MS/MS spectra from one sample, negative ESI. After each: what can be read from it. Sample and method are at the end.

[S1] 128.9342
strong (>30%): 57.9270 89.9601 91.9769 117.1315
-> Likely inorganic or metal-containing ion. The spectrum may be mixed. Retention time: 793 s. CE 53.

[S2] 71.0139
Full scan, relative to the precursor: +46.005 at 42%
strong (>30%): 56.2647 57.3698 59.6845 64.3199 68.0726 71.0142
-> Best ion formula, uncertain: C3H3O2-. Another ion of the same compound would help confirm this. Some main peaks are unassigned, so the spectrum may be mixed. Retention time: 793 s. CE 53.

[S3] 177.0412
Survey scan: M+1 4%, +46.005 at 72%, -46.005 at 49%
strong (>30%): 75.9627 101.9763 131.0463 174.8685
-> Best ion formula, uncertain: C7H5N4O2-. Some main peaks are unassigned, so the spectrum may be mixed. Retention time: 794 s. CE 53.

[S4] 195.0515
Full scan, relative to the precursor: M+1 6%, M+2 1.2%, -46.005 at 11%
strong (>30%): 59.0138 [C2H3O2-] 75.0089 [C2H3O3-] 195.0522 [precursor]
medium (5-30%): 75.0607 85.0295 [C4H5O2-] 156.8544
-> Best ion formula, uncertain: C6H11O7-. This scan alone may not settle the call. Retention time: 796 s. CE 53.

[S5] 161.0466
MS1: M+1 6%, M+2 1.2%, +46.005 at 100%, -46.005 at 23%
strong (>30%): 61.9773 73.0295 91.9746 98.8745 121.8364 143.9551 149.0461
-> Best ion formula, uncertain: C7H5N4O-. Another ion of the same compound would help confirm this. Some main peaks are unassigned, so the spectrum may be mixed. Retention time: 797 s. CE 53.

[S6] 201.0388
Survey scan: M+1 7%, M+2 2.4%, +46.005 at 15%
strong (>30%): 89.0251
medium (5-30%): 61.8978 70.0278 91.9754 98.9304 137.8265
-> Ion C7H6N4NaO2-, likely [M+Na-2H]- of C7H8N4O2; structure open. Another ion of the same compound would help confirm this. Retention time: 797 s. CE 53.

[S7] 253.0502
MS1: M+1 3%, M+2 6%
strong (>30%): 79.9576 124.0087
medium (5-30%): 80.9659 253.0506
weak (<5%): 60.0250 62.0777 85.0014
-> Reads as calcium adduct ion (CaC9H13N2O4-). Retention time: 797 s. CE 53.

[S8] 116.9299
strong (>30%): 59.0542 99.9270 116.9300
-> Likely inorganic or metal-containing ion. This scan alone may not settle the call. The spectrum may be mixed. Retention time: 797 s. CE 53.

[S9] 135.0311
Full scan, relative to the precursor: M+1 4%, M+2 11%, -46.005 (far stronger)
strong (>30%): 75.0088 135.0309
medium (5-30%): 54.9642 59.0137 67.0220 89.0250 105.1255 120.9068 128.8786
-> Precursor loses CH2O2 to 89.0250. No formula scored well. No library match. Retention time: 800 s. CE 53.

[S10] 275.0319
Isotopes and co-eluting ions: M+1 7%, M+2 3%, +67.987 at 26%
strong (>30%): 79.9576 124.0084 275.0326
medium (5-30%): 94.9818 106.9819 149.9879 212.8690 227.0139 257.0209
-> Likely inorganic or metal-containing ion. Retention time: 800 s. CE 53.

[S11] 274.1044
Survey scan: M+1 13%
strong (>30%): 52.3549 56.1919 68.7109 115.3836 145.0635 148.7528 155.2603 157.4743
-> Ion formula C10H16N3O6-; adduct and structure open. This scan alone may not settle the call. Some main peaks are unassigned, so the spectrum may be mixed. Retention time: 800 s. CE 53.

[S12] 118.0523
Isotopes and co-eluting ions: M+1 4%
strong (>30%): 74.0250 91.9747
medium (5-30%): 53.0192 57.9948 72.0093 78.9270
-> No formula scored well. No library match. Retention time: 803 s. CE 53.

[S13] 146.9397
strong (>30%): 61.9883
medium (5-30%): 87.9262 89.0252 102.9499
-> Likely inorganic or metal-containing ion. This scan alone may not settle the call. The spectrum may be mixed. Retention time: 807 s. CE 53.

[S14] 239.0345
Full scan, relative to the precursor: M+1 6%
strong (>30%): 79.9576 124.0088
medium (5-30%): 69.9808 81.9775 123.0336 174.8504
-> Likely inorganic or metal-containing ion. Retention time: 807 s. CE 53.

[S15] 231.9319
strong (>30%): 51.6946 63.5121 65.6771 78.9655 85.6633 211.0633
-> Likely inorganic or metal-containing ion. This scan alone may not settle the call. Retention time: 807 s. CE 53.

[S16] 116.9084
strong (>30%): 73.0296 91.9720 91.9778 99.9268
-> Likely inorganic or metal-containing ion. This scan alone may not settle the call. The spectrum may be mixed. Retention time: 810 s. CE 53.

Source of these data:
Source: Rattus norvegicus
MS platform: Thermo Q Exactive Orbitrap
Study design: Untargeted serum metabolomics of rats tested the effect of chronic social isolation, a depression model, and of chronic fluoxetine treatment. Group-housed control and isolated rats received fluoxetine or saline vehicle for 3 weeks.
Treatment: vehicle (saline)
Material: serum
Health: control (group housed)
Time: 3 weeks treatment
Sample: group: Control
Study: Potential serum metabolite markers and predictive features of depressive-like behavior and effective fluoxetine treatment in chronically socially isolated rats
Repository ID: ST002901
